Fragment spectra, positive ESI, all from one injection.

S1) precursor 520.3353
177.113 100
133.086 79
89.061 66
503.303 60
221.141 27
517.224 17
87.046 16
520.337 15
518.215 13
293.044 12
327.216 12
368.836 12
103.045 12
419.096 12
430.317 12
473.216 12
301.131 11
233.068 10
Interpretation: Best ion formula, uncertain: C22H50NO12+. Likely class: Organooxygen compounds. (p = 0.74). Retention time: 1.4 min.
Peaks:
- 133.086: C6H13O3+
- 177.113: C8H17O4+
- 221.141: C13H19NO2+•
- 503.303: C22H47O12+ (NH3 lost)
- 520.337: C22H50NO12+ precursor

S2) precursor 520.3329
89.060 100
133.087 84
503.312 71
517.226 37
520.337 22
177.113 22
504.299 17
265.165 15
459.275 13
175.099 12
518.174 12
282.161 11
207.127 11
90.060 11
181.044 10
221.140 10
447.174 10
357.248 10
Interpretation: [M+NH4]+ of C22H46O12, probably undecaethylene glycol, OCCOCCOCCOCCOCCOCCOCCOCCOCCOCCOCCO. Retention time: 1.4 min.

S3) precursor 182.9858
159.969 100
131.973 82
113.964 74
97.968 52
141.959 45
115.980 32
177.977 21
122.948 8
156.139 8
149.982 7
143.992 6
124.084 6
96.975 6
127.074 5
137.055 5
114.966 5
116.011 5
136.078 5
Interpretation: Likely inorganic or metal-containing ion. (p = 0.80). Retention time: 1.4 min.

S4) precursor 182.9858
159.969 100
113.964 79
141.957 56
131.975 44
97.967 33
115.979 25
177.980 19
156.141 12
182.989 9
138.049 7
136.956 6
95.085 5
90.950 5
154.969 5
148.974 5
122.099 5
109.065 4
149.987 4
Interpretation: Likely inorganic or metal-containing ion. (p = 0.80). Retention time: 1.4 min.

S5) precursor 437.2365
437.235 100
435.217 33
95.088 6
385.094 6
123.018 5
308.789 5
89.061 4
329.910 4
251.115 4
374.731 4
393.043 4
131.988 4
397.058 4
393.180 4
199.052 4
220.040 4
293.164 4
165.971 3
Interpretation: Low-mass fragments fit 123.018 C5H3N2O2+, 89.061 C4H9O2+. Retention time: 1.5 min.

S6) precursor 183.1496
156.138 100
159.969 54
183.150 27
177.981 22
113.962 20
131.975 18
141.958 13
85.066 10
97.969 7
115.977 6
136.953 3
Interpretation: Likely formula C10H18N2O ([M+H]+, ion C10H19N2O+). Much of the strong signal is not assigned to this ion. Retention time: 1.5 min.

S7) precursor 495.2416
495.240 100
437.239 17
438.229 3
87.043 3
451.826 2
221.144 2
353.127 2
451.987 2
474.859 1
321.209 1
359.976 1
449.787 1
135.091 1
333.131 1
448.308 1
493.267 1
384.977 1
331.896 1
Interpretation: Low-mass fragments fit 135.091 C8H11N2+, 87.043 C4H7O2+. Retention time: 1.6 min.

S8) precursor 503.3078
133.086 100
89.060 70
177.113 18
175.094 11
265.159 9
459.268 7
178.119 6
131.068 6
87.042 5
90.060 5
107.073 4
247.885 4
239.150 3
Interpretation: [M+H]+ of C22H46O12, probably undecaethylene glycol, OCCOCCOCCOCCOCCOCCOCCOCCOCCOCCOCCO. Likely class: Organooxygen compounds. This scan alone may not settle the call. (p = 0.73). Retention time: 1.7 min.
Peaks:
- 89.060: C4H9O2+ (piece *CCOCCO)
- 133.086: C6H13O3+ (piece *CCOCCOCCO)
- 265.159: C19H21O+
Structure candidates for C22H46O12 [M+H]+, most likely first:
- 0.73 undecaethylene glycol, OCCOCCOCCOCCOCCOCCOCCOCCOCCOCCOCCO
- 0.27 none of these

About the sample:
Source: Homo sapiens
Mass spectrometer: maXis
Method: maXis QTOF LC-MS
Study: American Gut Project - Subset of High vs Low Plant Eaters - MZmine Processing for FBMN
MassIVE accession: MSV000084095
